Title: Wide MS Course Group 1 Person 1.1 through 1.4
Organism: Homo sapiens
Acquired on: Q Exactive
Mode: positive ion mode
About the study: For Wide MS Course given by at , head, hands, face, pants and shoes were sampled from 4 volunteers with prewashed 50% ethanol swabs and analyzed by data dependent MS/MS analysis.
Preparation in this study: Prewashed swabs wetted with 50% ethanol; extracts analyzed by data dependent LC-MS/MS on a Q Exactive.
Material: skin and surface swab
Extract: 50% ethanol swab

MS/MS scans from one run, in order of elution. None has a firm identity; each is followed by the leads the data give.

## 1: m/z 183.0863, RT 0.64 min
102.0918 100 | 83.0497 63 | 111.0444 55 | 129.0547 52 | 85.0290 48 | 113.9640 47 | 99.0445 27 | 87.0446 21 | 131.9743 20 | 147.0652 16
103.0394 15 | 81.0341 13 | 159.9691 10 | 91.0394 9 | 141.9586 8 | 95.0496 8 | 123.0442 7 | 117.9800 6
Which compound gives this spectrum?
Likely Mannitol, OCC(O)C(O)C(O)C(O)CO or a close isomer (C6H14O6, [M+H]+). Likely class: Organooxygen compounds.
Chance of each structure for C6H14O6 [M+H]+: Mannitol, OCC(O)C(O)C(O)C(O)CO 0.70 | not listed 0.30
Fragment ions: m/z 81.0341 C5H5O+ (loss of CH10O5) | m/z 83.0497 C5H7O+ (loss of CH8O5) | m/z 85.0290 C4H5O2+ (loss of C2H10O4) | m/z 87.0446 C4H7O2+ (loss of C2H8O4) | m/z 91.0394 C3H7O3+ (loss of C3H8O3) | m/z 99.0445 C5H7O2+ (loss of CH8O4) | m/z 103.0394 C4H7O3+ (loss of C2H8O3) | m/z 111.0444 C6H7O2+ (loss of H8O4) | m/z 129.0547 C6H9O3+ (loss of 3 H2O) | m/z 147.0652 C6H11O4+ (loss of 2 H2O)

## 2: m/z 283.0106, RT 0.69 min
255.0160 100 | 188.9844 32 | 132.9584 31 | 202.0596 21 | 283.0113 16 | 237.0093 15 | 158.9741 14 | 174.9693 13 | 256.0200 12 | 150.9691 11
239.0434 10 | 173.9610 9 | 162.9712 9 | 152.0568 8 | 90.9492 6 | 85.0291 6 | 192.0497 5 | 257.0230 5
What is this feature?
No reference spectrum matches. Formula candidates: C6H14NaO7P2+ (score 0.14, explains 63%). Precursor loses CO to 255.0160, C5H8O4 to 150.9691. By mass alone: 85.0291 C4H5O2+.

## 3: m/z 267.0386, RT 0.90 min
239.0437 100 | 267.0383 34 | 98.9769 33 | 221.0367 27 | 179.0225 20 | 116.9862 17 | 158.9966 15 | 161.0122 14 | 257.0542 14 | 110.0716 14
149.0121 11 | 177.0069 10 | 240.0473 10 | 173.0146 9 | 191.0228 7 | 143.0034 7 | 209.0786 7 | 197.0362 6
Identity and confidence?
Likely metal adduct ion.

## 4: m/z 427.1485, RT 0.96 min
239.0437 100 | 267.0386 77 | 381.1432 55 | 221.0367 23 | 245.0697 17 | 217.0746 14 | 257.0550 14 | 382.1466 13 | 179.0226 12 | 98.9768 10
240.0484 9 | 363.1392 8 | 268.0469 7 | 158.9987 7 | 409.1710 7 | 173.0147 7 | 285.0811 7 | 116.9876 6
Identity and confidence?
Likely iron adduct ion: FeC16H32N2O6Na+.

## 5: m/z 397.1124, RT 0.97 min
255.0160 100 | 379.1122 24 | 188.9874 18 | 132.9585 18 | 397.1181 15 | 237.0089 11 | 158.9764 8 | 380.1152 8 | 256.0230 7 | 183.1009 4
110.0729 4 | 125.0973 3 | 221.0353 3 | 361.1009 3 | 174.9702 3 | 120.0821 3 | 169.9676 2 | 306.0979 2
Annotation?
Best ion formula, uncertain: C18H21O10+. Another ion of the same compound would help confirm this.

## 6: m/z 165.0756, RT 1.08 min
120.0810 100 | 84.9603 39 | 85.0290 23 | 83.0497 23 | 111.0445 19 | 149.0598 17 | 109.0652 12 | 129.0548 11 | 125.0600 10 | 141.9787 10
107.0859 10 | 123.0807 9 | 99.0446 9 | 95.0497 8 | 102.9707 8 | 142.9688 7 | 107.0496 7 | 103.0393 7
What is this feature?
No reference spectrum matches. No confident formula. Precursor loses 2 H2O to 129.0548, 3 H2O to 111.0445. By mass alone: 107.0859 C8H11+, 103.0393 C4H7O3+, 99.0446 C5H7O2+.

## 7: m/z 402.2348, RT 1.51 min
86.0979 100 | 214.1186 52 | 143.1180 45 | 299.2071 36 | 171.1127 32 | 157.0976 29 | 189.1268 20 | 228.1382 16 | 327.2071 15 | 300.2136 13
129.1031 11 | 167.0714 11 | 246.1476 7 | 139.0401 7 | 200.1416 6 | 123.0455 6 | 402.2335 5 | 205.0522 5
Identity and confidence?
Ion C17H32N5O6+, likely [M+H]+ of C17H31N5O6; structure open.
Fragment ions: m/z 129.1031 C6H13N2O+ | m/z 139.0401 C7H7O3+ | m/z 143.1180 C7H15N2O+ | m/z 157.0976 C7H13N2O2+ | m/z 167.0714 C9H11O3+ | m/z 171.1127 C8H15N2O2+ | m/z 189.1268 C13H17O+ | m/z 214.1186 C9H16N3O3+ (loss of C8H16N2O3) | m/z 228.1382 C15H18NO+ (loss of C2H14N4O5) | m/z 299.2071 C14H27N4O3+ (loss of C3H5NO3) | m/z 402.2335 C17H32N5O6+ (precursor)

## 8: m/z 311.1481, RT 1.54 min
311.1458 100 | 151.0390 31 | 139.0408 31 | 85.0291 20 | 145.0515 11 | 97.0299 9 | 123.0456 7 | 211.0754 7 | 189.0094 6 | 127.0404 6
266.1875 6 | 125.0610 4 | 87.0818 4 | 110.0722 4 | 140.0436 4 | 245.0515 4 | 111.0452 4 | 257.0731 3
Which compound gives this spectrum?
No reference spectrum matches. No confident formula. By mass alone: 85.0291 C4H5O2+.
